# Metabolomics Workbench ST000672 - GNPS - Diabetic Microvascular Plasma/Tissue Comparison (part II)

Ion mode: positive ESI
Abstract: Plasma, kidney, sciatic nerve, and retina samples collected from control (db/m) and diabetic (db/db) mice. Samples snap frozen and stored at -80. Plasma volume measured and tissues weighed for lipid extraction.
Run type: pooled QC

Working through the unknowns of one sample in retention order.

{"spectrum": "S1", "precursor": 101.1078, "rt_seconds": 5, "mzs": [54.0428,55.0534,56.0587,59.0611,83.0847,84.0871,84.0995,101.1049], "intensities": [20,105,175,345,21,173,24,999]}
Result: Precursor loses C3H6 to 59.0611. Small ions: 59.0611 C2H7N2+, 55.0534 C4H7+.

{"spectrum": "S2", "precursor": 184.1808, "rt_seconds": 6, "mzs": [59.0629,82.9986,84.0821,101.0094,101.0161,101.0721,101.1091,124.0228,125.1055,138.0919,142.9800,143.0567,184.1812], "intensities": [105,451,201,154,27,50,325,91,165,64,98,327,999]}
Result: Best ion formula, uncertain: C10H22N3+. Another ion of the same compound would help confirm this.

{"spectrum": "S3", "precursor": 352.0422, "rt_seconds": 20, "mzs": [80.9515,82.9446,104.9927,105.9969,115.0332,116.9970,141.0124,186.9939,187.9987,188.9490,190.9474,268.9975,270.0023,352.0422], "intensities": [29,29,141,39,368,29,136,184,212,78,65,152,434,999], "ion": ["","","","","C4H7N2S+ from *Nc1ncc(C)s1","","C5H5N2OS+ from *C(=O)Nc1ncc(C)s1","C6H5NO4S+•","","","C5H3O4S2+","","","C14H14N3O4S2+ (precursor)"]}
Result: Likely Meloxicam, Cc1cnc(NC(=O)C2=C(O)c3ccccc3S(=O)(=O)N2C)s1 (C14H13N3O4S2, [M+H]+). Class: Benzothiazines. Confidence 0.83.
Chance of each structure for C14H13N3O4S2 [M+H]+: Meloxicam, Cc1cnc(NC(=O)C2=C(O)c3ccccc3S(=O)(=O)N2C)s1, p=0.83; other, p=0.17

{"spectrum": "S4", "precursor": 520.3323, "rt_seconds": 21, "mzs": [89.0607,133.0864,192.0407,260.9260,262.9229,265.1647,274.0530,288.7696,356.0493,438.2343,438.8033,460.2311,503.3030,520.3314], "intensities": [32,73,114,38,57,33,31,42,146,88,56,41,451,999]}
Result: Best ion formula, uncertain: C22H50NO12+. A better scan would help confirm this.

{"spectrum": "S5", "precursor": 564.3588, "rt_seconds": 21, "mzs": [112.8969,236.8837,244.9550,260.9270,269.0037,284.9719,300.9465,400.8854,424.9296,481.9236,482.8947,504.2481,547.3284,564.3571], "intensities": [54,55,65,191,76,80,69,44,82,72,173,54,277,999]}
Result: Best ion formula, uncertain: C24H54NO13+. A better scan would help confirm this.

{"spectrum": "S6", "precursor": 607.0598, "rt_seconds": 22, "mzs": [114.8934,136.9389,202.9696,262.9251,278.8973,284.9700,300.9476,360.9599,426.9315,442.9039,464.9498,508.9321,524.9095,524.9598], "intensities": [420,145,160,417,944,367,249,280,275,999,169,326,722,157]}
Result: Reads as inorganic or metal-containing ion. Confidence 0.80.

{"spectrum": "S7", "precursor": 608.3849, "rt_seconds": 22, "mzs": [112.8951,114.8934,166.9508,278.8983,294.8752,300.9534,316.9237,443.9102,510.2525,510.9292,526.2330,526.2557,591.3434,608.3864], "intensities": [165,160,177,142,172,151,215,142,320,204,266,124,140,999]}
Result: Best ion formula, uncertain: C26H58NO14+. A better scan would help confirm this.

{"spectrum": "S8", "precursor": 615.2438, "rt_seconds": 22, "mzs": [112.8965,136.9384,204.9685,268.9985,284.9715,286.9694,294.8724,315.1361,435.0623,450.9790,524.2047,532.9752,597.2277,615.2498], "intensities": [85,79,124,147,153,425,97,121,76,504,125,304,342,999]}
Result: The ion is C33H35N4O8+. A better scan would help confirm this.

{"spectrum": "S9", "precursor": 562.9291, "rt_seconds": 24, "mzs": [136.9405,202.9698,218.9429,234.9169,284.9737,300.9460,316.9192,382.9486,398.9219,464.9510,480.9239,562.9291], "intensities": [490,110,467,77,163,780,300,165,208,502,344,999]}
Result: Reads as inorganic or metal-containing ion. Confidence 0.80.

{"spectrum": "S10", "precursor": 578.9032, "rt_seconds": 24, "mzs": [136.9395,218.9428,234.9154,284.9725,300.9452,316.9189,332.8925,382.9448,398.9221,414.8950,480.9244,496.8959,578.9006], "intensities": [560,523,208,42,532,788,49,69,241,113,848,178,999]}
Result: Reads as inorganic or metal-containing ion. Confidence 0.80.

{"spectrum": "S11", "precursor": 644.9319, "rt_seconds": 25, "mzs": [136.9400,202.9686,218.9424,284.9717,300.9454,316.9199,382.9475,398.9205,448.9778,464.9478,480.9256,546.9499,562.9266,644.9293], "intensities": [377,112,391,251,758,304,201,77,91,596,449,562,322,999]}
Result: Reads as inorganic or metal-containing ion. Confidence 0.80.

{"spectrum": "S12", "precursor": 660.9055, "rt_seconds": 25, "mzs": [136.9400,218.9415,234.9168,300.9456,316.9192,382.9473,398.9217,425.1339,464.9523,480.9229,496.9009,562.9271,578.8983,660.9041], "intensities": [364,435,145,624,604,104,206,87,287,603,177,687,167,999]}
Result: Reads as inorganic or metal-containing ion. Confidence 0.80.

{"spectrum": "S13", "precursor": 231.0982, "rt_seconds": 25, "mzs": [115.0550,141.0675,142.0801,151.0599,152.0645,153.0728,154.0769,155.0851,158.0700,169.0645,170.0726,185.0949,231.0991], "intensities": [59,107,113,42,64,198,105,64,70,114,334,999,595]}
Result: Ranked ion formulas (unconfirmed): C12H16NaO3+ (61% of fragment height). Precursor loses CH2O2 to 185.0949.

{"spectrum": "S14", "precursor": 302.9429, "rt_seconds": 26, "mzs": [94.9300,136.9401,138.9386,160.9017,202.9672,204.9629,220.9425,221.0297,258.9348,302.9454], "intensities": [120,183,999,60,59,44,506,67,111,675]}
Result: Reads as inorganic or metal-containing ion. Confidence 0.80.

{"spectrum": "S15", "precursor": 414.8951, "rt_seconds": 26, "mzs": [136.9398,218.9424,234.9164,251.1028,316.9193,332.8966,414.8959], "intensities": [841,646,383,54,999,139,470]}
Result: Reads as inorganic or metal-containing ion. Confidence 0.80.

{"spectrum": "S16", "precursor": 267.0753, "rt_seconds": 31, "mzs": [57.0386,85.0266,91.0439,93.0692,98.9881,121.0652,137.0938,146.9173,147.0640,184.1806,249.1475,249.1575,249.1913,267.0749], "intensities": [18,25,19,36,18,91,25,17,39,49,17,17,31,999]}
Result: Precursor loses C6H8O6 to 91.0439.

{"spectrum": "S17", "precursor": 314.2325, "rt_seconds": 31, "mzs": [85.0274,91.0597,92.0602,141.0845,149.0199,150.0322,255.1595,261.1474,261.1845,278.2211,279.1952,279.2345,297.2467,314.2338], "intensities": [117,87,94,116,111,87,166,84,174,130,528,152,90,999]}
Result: Best ion formula, uncertain: C17H32NO4+.

{"spectrum": "S18", "precursor": 330.2629, "rt_seconds": 31, "mzs": [91.0557,121.1011,135.1172,149.0225,182.0614,205.0858,241.1930,259.2042,267.2301,277.2157,295.2264,313.1387,313.2383,330.2625], "intensities": [124,74,91,184,70,94,49,115,89,999,842,161,264,322], "ion": ["","C9H13+","C10H15+","","","","","","","C18H29O2+ (2 H2O + NH3 lost)","C18H31O3+ (H2O + NH3 lost)","","C18H33O4+ (NH3 lost)","C18H36NO4+ (precursor)"]}
Result: Best ion formula, uncertain: C18H36NO4+. Another ion of the same compound would help confirm this. Confidence 0.80.

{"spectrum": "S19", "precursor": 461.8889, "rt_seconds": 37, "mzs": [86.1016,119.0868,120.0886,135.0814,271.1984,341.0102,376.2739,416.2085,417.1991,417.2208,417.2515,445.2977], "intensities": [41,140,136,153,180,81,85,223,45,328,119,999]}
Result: Small ions: 135.0814 C9H11O+, 119.0868 C9H11+.

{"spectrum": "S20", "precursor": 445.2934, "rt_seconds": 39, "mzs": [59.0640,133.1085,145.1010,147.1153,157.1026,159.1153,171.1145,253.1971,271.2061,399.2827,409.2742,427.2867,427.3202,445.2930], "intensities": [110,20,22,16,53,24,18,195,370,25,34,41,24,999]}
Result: Precursor loses H2O to 427.2867. Small ions: 145.1010 C11H13+.

{"spectrum": "S21", "precursor": 500.3909, "rt_seconds": 39, "mzs": [249.1814,261.2004,279.2356,331.2620,369.3044,387.3237,401.3391,411.3255,419.3505,429.3354,447.3452,465.3563,483.3636,500.3889], "intensities": [83,66,115,102,67,126,251,234,83,844,999,959,440,341], "ion": ["","","","","","","","C28H43O2+ (H11NO4 lost)","C27H47O3+ (CH7NO3 lost)","C28H45O3+ (H9NO3 lost)","C28H47O4+ (2 H2O + NH3 lost)","C28H49O5+ (H2O + NH3 lost)","",""]}
Result: Best ion formula, uncertain: C28H54NO6+. Confidence 0.65.

{"spectrum": "S22", "precursor": 312.1591, "rt_seconds": 41, "mzs": [69.0727,112.0753,115.0542,131.0495,141.0692,164.1069,169.0641,197.0588,199.0732,227.0699,277.2191,295.2294,312.1585], "intensities": [25,85,62,32,350,29,421,134,140,619,75,48,999], "ion": ["","C6H10NO+ from *C(=O)N1CCCCC1","C9H7+","C9H7O+","C11H9+","C10H14NO+ from *C=CC=CC(=O)N1CCCCC1","C12H9O+","C13H9O2+","","C14H11O3+ from *C(=O)C=CC=CC=Cc1ccc2c(c1)OCO2","","","C19H22NO3+ (precursor)"]}
Result: Likely Piperettine, O=C(C=CC=CC=Cc1ccc2c(c1)OCO2)N1CCCCC1 (C19H21NO3, [M+H]+). Class: Benzodioxoles. Confidence 0.71.
Chance of each structure for C19H21NO3 [M+H]+: Piperettine, O=C(C=CC=CC=Cc1ccc2c(c1)OCO2)N1CCCCC1, p=0.71; other, p=0.29

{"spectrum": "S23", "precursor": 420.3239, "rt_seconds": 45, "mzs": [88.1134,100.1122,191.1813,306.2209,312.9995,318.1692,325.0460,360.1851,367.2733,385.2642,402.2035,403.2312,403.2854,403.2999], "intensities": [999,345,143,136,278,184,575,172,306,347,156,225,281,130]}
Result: Precursor loses NH3 to 403.2999. Small ions: 100.1122 C6H14N+.

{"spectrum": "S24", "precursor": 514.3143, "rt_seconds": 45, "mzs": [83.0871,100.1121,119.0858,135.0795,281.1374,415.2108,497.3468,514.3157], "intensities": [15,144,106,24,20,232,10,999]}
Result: Small ions: 119.0858 C9H11+, 100.1121 C6H14N+.

{"spectrum": "S25", "precursor": 431.3138, "rt_seconds": 47, "mzs": [97.0630,159.1184,161.1339,163.1136,177.1299,269.1878,293.1765,297.2199,367.3004,377.2853,395.2937,413.3053,414.3293,431.3150], "intensities": [22,20,20,20,39,32,21,27,58,84,257,132,20,999], "ion": ["","","","","","","C17H25O4+","C21H29O+","C26H39O+ (CH2O2 + H2O lost)","C27H37O+ (3 H2O lost)","C27H39O2+ (2 H2O lost)","C27H41O3+ (H2O lost)","","C27H43O4+ (precursor)"]}
Result: Likely CC(CCCC(C)C1CCC2C3C(O)CC4=CC(=O)CCC4(C)C3CCC12C)C(=O)O (C27H42O4, [M+H]+). Class: Steroids and steroid derivatives. Confidence 0.83.
Chance of each structure for C27H42O4 [M+H]+: CC(CCCC(C)C1CCC2C3C(O)CC4=CC(=O)CCC4(C)C3CCC12C)C(=O)O, p=0.83; CC(CCCC(C)C1C(O)CC2C3CC=C4CC(=O)CCC4(C)C3CCC21C)C(=O)O, p=0.03; other, p=0.14

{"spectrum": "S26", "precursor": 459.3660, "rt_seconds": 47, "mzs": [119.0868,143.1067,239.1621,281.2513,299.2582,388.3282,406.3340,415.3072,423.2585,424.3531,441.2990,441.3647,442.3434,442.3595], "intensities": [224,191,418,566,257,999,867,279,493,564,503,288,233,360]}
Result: Precursor loses NH3 to 442.3434. Small ions: 119.0868 C9H11+.

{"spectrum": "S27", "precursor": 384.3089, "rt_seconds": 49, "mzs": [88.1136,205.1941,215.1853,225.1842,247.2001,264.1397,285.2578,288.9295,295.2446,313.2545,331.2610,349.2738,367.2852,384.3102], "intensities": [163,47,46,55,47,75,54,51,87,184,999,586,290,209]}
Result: Precursor loses NH3 to 367.2852, H2O + NH3 to 349.2738.

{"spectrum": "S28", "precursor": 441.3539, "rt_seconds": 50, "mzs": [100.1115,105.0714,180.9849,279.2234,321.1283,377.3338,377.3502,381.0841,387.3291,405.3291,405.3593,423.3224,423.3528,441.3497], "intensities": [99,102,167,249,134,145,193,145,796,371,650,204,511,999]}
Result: Small ions: 100.1115 C6H14N+.

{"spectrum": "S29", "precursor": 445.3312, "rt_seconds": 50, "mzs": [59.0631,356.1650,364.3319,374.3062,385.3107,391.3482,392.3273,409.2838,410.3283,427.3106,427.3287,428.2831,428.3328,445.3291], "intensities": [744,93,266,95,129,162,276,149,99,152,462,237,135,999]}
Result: Precursor loses C2H4O2 to 385.3107.
